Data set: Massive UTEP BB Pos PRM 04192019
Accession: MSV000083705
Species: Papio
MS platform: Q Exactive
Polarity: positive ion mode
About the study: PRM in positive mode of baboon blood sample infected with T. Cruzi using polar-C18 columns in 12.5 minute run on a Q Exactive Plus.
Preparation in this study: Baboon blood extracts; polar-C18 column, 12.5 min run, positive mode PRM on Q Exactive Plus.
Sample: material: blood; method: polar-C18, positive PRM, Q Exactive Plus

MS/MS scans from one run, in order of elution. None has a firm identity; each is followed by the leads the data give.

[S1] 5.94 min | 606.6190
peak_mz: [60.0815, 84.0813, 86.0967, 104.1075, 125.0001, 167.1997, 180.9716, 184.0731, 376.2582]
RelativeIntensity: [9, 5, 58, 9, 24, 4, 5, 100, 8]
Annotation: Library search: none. No formula scored well. Small ions: 104.1075 C5H14NO+, 86.0967 C5H12N+, 84.0813 C5H10N+, 60.0815 C3H10N+.

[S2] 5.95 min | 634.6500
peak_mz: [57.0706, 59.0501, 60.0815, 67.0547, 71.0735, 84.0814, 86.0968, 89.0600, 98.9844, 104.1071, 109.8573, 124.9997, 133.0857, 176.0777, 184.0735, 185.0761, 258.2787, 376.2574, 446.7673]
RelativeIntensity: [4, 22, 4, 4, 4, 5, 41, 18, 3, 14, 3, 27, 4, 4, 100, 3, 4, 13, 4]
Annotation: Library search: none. No formula scored well. Small ions: 104.1071 C5H14NO+, 89.0600 C4H9O2+, 86.0968 C5H12N+, 59.0501 C3H7O+.

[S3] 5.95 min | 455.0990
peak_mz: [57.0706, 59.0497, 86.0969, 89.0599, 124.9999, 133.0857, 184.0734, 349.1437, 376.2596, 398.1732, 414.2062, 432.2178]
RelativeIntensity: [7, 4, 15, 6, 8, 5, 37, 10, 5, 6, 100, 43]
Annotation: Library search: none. No formula scored well. Small ions: 89.0599 C4H9O2+, 86.0969 C5H12N+, 57.0706 C4H9+.
